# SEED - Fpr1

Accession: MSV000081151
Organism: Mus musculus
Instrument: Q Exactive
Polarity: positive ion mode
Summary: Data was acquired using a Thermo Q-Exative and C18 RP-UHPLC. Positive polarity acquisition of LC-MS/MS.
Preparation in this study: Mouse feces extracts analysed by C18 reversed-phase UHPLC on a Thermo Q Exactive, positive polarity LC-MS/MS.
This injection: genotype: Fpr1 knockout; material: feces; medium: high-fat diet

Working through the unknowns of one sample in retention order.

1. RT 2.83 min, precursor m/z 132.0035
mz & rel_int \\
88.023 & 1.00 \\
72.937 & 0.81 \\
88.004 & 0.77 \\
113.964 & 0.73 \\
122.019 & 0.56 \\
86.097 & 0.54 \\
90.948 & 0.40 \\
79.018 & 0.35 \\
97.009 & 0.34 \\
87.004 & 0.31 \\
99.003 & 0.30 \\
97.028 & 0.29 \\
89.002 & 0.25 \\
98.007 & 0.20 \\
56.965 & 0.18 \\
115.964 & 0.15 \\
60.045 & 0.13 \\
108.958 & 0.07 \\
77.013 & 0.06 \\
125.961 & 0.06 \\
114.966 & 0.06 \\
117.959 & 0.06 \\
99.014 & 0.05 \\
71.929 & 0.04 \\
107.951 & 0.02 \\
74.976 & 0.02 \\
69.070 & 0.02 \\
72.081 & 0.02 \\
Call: No formula scored well. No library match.

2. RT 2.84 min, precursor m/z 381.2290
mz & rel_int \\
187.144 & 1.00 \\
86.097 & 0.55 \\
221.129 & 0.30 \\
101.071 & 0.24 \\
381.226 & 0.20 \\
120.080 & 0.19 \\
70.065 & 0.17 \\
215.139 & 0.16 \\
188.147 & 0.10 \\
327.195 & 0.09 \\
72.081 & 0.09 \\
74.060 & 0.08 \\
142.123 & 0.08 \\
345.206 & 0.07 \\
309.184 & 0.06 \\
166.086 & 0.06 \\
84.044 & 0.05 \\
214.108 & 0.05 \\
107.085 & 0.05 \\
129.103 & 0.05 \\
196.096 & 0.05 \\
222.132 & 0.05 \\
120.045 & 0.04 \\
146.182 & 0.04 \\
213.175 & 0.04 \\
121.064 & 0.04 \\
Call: Low-mass fragments fit 120.080 C8H10N+, 101.071 C4H9N2O+, 86.097 C5H12N+, 84.044 C4H6NO+, 74.060 C3H8NO+, 72.081 C4H10N+, 70.065 C4H8N+. Often a marker: 120.080 (phenylalanine immonium), 86.097 (leucine or isoleucine immonium), 70.065 (proline immonium); isomers are possible. No formula scored well. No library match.

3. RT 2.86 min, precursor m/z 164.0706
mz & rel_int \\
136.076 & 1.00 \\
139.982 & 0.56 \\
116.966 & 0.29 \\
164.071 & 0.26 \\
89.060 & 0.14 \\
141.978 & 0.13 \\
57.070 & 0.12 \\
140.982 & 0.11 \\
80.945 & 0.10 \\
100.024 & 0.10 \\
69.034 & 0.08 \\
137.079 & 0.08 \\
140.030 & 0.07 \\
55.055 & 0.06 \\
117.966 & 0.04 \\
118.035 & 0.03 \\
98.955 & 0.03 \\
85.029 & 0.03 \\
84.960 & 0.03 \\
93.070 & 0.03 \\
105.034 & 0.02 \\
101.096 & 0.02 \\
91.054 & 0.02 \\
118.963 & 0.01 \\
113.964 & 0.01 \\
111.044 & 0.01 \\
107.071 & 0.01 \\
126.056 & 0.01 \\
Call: Composition C9H10NO2+; not identified further. This ion alone may not settle the call.

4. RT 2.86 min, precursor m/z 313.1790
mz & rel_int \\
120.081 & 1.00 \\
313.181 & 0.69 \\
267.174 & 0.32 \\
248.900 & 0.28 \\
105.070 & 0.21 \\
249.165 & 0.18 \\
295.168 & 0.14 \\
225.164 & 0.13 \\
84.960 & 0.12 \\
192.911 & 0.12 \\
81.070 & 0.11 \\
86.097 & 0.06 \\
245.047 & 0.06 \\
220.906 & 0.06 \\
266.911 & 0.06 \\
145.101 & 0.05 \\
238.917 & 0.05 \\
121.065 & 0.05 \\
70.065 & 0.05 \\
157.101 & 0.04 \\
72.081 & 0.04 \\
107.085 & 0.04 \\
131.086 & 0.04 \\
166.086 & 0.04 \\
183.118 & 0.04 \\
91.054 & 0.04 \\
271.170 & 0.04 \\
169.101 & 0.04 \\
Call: Precursor loses H2O to 295.168, CH2O2 to 267.174. Low-mass fragments fit 145.101 C11H13+, 120.081 C8H10N+, 105.070 C8H9+, 86.097 C5H12N+, 81.070 C6H9+. Often a marker: 120.081 (phenylalanine immonium); isomers are possible. No formula scored well. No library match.

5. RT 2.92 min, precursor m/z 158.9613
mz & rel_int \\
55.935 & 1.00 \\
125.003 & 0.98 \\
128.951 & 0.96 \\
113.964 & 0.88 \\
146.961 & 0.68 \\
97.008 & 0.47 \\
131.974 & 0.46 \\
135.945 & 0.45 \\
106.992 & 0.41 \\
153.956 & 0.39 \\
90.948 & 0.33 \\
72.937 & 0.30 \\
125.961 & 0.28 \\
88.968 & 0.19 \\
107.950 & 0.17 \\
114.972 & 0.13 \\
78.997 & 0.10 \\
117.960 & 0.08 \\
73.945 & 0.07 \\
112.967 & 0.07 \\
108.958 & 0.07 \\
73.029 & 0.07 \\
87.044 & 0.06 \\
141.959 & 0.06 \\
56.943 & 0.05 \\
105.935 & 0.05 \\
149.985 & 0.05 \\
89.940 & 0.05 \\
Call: Likely inorganic or metal-containing ion. (p = 0.80)

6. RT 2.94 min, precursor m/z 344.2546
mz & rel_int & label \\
86.096 & 1.00 & C5H12N+ \\
254.118 & 0.42 &  \\
72.081 & 0.42 & C4H10N+ \\
185.165 & 0.33 & C10H21N2O+ \\
199.180 & 0.18 & C11H23N2O+ \\
213.160 & 0.16 & C11H21N2O2+ \\
327.197 & 0.15 &  \\
70.065 & 0.14 & C4H8N+ \\
296.126 & 0.07 &  \\
239.118 & 0.05 &  \\
309.185 & 0.05 &  \\
133.086 & 0.05 &  \\
191.142 & 0.05 &  \\
95.085 & 0.05 & C7H11+ \\
163.076 & 0.04 & C10H11O2+ \\
116.070 & 0.04 & C5H10NO2+ \\
131.085 & 0.04 & C10H11+ \\
231.172 & 0.04 &  \\
145.101 & 0.04 & C11H13+ \\
160.158 & 0.04 &  \\
185.130 & 0.04 &  \\
248.914 & 0.04 &  \\
149.096 & 0.04 &  \\
83.049 & 0.03 &  \\
84.081 & 0.03 &  \\
178.015 & 0.03 &  \\
67.968 & 0.03 &  \\
Call: Tentatively Val-Leu-Ile, CCC(C)C(NC(=O)C(CC(C)C)NC(=O)C(N)C(C)C)C(=O)O or a related isomer (C17H33N3O4, [M+H]+). Likely class: Polypeptides. (p = 0.51).
Possible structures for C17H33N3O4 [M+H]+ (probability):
Val-Ile-Ile, CCC(C)C(NC(=O)C(NC(=O)C(N)C(C)C)C(C)CC)C(=O)O: 0.06
Val-Ile-Leu, CCC(C)C(NC(=O)C(N)C(C)C)C(=O)NC(CC(C)C)C(=O)O: 0.04
Val-Leu-Ile, CCC(C)C(NC(=O)C(CC(C)C)NC(=O)C(N)C(C)C)C(=O)O: 0.03
not listed: 0.87

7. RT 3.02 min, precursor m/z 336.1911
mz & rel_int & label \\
120.081 & 1.00 & C8H10N+ \\
143.118 & 0.62 & C7H15N2O+ \\
86.097 & 0.50 & C5H12N+ \\
177.102 & 0.27 & C10H13N2O+ \\
166.086 & 0.21 & C9H12NO2+ \\
205.097 & 0.12 & C11H13N2O2+ \\
171.113 & 0.10 & C8H15N2O2+ \\
132.102 & 0.07 & C6H14NO2+ \\
70.065 & 0.04 & C4H8N+ \\
121.084 & 0.04 &  \\
189.123 & 0.04 & C8H17N2O3+ \\
144.122 & 0.02 &  \\
124.076 & 0.02 &  \\
84.081 & 0.02 &  \\
237.148 & 0.02 &  \\
177.126 & 0.01 &  \\
95.049 & 0.01 &  \\
279.171 & 0.01 &  \\
103.055 & 0.01 &  \\
99.044 & 0.01 &  \\
Call: Tentatively Gly-Leu-Phe, CC(C)CC(NC(=O)CN)C(=O)NC(Cc1ccccc1)C(=O)O or a related isomer (C17H25N3O4, [M+H]+). Likely class: Carboxylic acids and derivatives. (p = 0.52).
Possible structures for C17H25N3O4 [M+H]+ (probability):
Gly-Leu-Phe, CC(C)CC(NC(=O)CN)C(=O)NC(Cc1ccccc1)C(=O)O: 0.29
Gly-Phe-Leu, CC(C)CC(NC(=O)C(Cc1ccccc1)NC(=O)CN)C(=O)O: 0.05
Gly-Phe-Ile, CCC(C)C(NC(=O)C(Cc1ccccc1)NC(=O)CN)C(=O)O: 0.05
Gly-Ile-Phe, CCC(C)C(NC(=O)CN)C(=O)NC(Cc1ccccc1)C(=O)O: 0.05
not listed: 0.56

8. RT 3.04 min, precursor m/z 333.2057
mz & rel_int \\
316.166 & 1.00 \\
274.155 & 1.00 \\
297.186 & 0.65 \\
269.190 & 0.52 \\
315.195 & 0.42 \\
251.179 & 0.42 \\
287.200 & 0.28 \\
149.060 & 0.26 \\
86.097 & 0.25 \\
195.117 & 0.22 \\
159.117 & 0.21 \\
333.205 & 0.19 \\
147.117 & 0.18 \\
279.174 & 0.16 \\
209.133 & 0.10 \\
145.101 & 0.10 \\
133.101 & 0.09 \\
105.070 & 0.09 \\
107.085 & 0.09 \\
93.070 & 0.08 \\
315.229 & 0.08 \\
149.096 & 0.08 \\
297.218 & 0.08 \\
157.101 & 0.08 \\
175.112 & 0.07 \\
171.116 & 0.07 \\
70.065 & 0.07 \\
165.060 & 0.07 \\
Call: Precursor loses H2O to 315.195, 2 H2O to 297.186, CH2O2 to 287.200, CH2O2 + H2O to 269.190. Low-mass fragments fit 171.116 C13H15+, 159.117 C12H15+, 157.101 C12H13+, 147.117 C11H15+, 145.101 C11H13+, 133.101 C10H13+, 107.085 C8H11+, 105.070 C8H9+, 93.070 C7H9+, 86.097 C5H12N+, 70.065 C4H8N+. Often a marker: 86.097 (leucine or isoleucine immonium); isomers are possible. No formula scored well. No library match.
